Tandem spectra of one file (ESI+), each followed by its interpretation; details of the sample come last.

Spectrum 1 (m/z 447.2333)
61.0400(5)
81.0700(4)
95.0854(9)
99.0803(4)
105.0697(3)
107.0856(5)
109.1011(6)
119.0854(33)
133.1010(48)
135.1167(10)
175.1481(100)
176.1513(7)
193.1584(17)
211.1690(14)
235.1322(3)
Tentative formulas, best first: C20H35N2O9+ (100% of fragment height). Assuming C20H35N2O9+: peaks explained: 211.1690 C13H23O2+, 193.1584 C13H21O+, 175.1481 C13H19+, 135.1167 C10H15+, 133.1010 C10H13+, 119.0854 C9H11+, 109.1011 C8H13+, 107.0856 C8H11+, 95.0854 C7H11+. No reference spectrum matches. RT 126 s.

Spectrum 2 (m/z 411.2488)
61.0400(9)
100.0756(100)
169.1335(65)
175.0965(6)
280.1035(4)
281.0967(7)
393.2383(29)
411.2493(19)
Tentative composition C21H35N2O6+. RT 124 s.
Peaks: m/z 100.0756 C5H10NO+; m/z 169.1335 C9H17N2O+; m/z 175.0965 C8H15O4+; m/z 393.2383 C21H33N2O5+ (loss of H2O); m/z 411.2493 C21H35N2O6+ (precursor)

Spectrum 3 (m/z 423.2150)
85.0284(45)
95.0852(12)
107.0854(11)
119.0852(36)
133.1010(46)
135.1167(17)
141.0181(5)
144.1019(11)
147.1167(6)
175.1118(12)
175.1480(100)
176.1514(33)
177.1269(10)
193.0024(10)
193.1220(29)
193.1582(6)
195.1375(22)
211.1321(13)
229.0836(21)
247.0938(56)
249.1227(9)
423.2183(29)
By mass alone: 147.1167 C11H15+, 144.1019 C7H14NO2+, 135.1167 C10H15+, 133.1010 C10H13+, 119.0852 C9H11+, 107.0854 C8H11+, 95.0852 C7H11+, 85.0284 C4H5O2+. Formula: undetermined. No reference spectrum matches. RT 124 s.

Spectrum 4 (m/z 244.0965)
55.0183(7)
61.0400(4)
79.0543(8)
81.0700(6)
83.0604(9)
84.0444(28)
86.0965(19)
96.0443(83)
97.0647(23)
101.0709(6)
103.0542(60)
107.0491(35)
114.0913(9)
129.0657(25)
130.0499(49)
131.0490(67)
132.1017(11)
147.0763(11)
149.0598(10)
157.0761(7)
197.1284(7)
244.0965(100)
Ion C14H14NO3+, likely [M]+ of C14H14NO3; structure open. RT 127 s.
Candidates for C14H14NO3 [M]+, with the chance of each: 2-(3-hydroxypyridin-1-ium-1-yl)-3-phenylpropanoate, O=C(O)C(Cc1ccccc1)[n+]1cccc(O)c1, p=0.46; not listed, p=0.54
Peaks: m/z 55.0183 C3H3O+; m/z 79.0543 C6H7+; m/z 81.0700 C6H9+; m/z 84.0444 C4H6NO+; m/z 96.0443 C5H6NO+; m/z 97.0647 C6H9O+; m/z 103.0542 C8H7+; m/z 107.0491 C7H7O+; m/z 130.0499 C5H8NO3+; m/z 131.0490 C9H7O+; m/z 149.0598 C9H9O2+ (loss of C5H5NO); m/z 244.0965 C14H14NO3+ (precursor)

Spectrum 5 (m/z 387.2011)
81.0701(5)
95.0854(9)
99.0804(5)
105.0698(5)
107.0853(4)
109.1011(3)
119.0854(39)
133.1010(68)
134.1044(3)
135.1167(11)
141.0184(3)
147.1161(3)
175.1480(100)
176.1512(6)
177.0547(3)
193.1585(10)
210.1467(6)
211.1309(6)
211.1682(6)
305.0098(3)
Ion C19H31O8+, likely [M+H]+ of C19H30O8; structure open. RT 127 s.
Peaks: m/z 81.0701 C6H9+; m/z 95.0854 C7H11+; m/z 99.0804 C6H11O+; m/z 105.0698 C8H9+; m/z 119.0854 C9H11+; m/z 133.1010 C10H13+; m/z 135.1167 C10H15+; m/z 175.1480 C13H19+; m/z 193.1585 C13H21O+; m/z 211.1682 C13H23O2+

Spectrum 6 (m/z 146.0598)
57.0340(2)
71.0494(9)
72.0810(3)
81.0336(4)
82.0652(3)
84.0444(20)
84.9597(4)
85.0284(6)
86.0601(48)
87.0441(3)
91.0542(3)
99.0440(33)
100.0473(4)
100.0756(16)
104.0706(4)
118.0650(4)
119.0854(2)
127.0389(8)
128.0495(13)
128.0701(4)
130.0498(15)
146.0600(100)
Ion formula C9H8NO+; adduct and structure open. RT 136 s.

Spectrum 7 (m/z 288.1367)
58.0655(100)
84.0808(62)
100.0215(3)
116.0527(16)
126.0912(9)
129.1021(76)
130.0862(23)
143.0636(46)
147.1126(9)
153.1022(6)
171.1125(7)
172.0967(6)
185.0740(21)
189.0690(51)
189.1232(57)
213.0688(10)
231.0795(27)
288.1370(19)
Tentative formulas, best first: C12H22N3O3S+ (100% of fragment height). If right, neutral C12H21N3O3S, [M+H]+. Assuming C12H22N3O3S+: peaks explained: 231.0795 C9H15N2O3S+, 213.0688 C9H13N2O2S+, 189.1232 C8H17N2O3+, 189.0690 C7H13N2O2S+, 185.0740 C8H13N2OS+, 172.0967 C8H14NO3+, 171.1125 C8H15N2O2+, 153.1022 C8H13N2O+, 147.1126 C6H15N2O2+, 143.0636 C6H11N2S+, 130.0862 C6H12NO2+, 129.1021 C6H13N2O+, 126.0912 C7H12NO+, 116.0527 C5H10NS+, 84.0808 C5H10N+, 58.0655 C3H8N+. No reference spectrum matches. RT 133 s.

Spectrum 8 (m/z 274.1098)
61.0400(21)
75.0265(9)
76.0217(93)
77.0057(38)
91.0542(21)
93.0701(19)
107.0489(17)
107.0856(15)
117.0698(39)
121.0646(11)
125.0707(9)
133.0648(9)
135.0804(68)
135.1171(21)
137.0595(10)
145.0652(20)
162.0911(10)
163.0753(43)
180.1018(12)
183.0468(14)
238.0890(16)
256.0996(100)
Tentative composition C12H20NO4S+. RT 124 s.
Peaks: m/z 75.0265 C3H7S+; m/z 76.0217 C2H6NS+; m/z 77.0057 C2H5OS+; m/z 91.0542 C7H7+; m/z 93.0701 C7H9+; m/z 107.0489 C7H7O+; m/z 107.0856 C8H11+; m/z 117.0698 C9H9+; m/z 121.0646 C8H9O+; m/z 133.0648 C9H9O+; m/z 135.0804 C9H11O+; m/z 135.1171 C10H15+; m/z 137.0595 C8H9O2+; m/z 145.0652 C10H9O+; m/z 162.0911 C10H12NO+; m/z 163.0753 C10H11O2+; m/z 180.1018 C10H14NO2+ (loss of C2H6O2S); m/z 183.0468 C9H11O2S+ (loss of C3H9NO2); m/z 238.0890 C12H16NO2S+ (loss of 2 H2O); m/z 256.0996 C12H18NO3S+ (loss of H2O)

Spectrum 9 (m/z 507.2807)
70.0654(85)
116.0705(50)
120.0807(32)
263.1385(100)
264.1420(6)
By mass alone: 120.0807 C8H10N+, 116.0705 C5H10NO2+, 70.0654 C4H8N+. Often a marker: 120.0807 (phenylalanine immonium), 70.0654 (proline immonium); isomers are possible. Tentative formulas, best first: C25H39N4O7+ (98% of fragment height). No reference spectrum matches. RT 137 s.

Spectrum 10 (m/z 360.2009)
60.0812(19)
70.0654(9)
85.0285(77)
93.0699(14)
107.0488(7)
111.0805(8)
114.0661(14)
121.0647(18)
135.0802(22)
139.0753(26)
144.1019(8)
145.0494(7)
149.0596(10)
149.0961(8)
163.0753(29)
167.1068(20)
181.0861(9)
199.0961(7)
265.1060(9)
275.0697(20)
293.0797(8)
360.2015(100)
A weak lead: CAR 10:2;O3, C17H29NO7, [M+H]+. RT 127 s.
Peaks: m/z 60.0812 C3H10N+; m/z 70.0654 C4H8N+; m/z 85.0285 C4H5O2+; m/z 93.0699 C7H9+; m/z 107.0488 C7H7O+; m/z 111.0805 C7H11O+; m/z 121.0647 C8H9O+; m/z 135.0802 C9H11O+; m/z 139.0753 C8H11O2+; m/z 144.1019 C7H14NO2+; m/z 145.0494 C6H9O4+; m/z 149.0596 C9H9O2+; m/z 149.0961 C10H13O+; m/z 163.0753 C10H11O2+; m/z 167.1068 C10H15O2+; m/z 181.0861 C10H13O3+; m/z 199.0961 C10H15O4+; m/z 265.1060 C14H17O5+ (loss of C3H13NO2); m/z 360.2015 C17H30NO7+ (precursor)

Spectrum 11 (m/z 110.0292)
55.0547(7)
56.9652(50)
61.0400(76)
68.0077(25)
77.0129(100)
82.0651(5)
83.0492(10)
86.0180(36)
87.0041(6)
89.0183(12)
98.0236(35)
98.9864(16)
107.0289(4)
Formula: undetermined. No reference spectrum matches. RT 125 s.

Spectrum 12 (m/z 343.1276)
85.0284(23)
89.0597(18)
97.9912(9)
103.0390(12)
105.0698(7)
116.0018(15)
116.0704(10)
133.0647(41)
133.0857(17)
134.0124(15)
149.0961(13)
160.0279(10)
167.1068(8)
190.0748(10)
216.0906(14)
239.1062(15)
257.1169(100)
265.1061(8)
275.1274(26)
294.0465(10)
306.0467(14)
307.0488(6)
Reads as calcium adduct ion (CaC12H26NO6Na+). RT 135 s.

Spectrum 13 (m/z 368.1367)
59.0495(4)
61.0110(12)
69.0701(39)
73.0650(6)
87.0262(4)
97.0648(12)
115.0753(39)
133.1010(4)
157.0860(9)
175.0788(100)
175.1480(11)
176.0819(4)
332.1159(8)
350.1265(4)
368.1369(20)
Tentative formulas, best first: C14H26NO8S+ (92% of fragment height). If right, neutral C14H25NO8S, [M+H]+. Assuming C14H26NO8S+: peaks explained: 350.1265 C14H24NO7S+, 332.1159 C14H22NO6S+, 175.1480 C13H19+, 175.0788 C8H15O2S+, 157.0860 C8H13O3+, 133.1010 C10H13+, 115.0753 C6H11O2+, 97.0648 C6H9O+, 73.0650 C4H9O+, 69.0701 C5H9+, 61.0110 C2H5S+. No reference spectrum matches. RT 126 s.

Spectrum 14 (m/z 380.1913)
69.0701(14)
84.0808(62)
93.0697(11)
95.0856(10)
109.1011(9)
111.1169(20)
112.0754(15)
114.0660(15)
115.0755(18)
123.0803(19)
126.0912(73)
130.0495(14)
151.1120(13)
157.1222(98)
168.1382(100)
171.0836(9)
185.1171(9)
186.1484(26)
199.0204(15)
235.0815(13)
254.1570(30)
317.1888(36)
Ion formula C16H30NO9+; adduct and structure open. This scan alone may not settle the call. RT 128 s.
Peaks: m/z 69.0701 C5H9+; m/z 93.0697 C7H9+; m/z 95.0856 C7H11+; m/z 109.1011 C8H13+; m/z 111.1169 C8H15+; m/z 115.0755 C6H11O2+; m/z 123.0803 C8H11O+; m/z 151.1120 C10H15O+; m/z 157.1222 C9H17O2+; m/z 168.1382 C10H18NO+; m/z 185.1171 C10H17O3+; m/z 186.1484 C10H20NO2+; m/z 235.0815 C9H15O7+

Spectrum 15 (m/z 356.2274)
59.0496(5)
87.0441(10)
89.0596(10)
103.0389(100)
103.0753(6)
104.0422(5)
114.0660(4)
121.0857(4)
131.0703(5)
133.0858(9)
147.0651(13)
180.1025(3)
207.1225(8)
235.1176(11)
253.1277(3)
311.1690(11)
Ion C15H34NO8+, likely [M+NH4]+ of C15H30O8; structure open. RT 136 s.
Peaks: m/z 59.0496 C3H7O+; m/z 87.0441 C4H7O2+; m/z 89.0596 C4H9O2+; m/z 103.0389 C4H7O3+; m/z 103.0753 C5H11O2+; m/z 121.0857 C5H13O3+; m/z 131.0703 C6H11O3+; m/z 133.0858 C6H13O3+; m/z 147.0651 C6H11O4+; m/z 207.1225 C9H19O5+; m/z 311.1690 C13H27O8+ (loss of C2H7N)

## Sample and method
Species: Homo sapiens
Instrument: Q Exactive
Study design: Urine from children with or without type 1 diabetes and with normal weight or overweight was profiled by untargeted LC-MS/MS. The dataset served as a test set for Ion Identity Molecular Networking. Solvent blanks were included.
Clinical group: no diabetes, overweight
Material: urine
Method: C18 RP-UHPLC, positive mode, Q Exactive
Dataset: IIN - Seed Urine Data
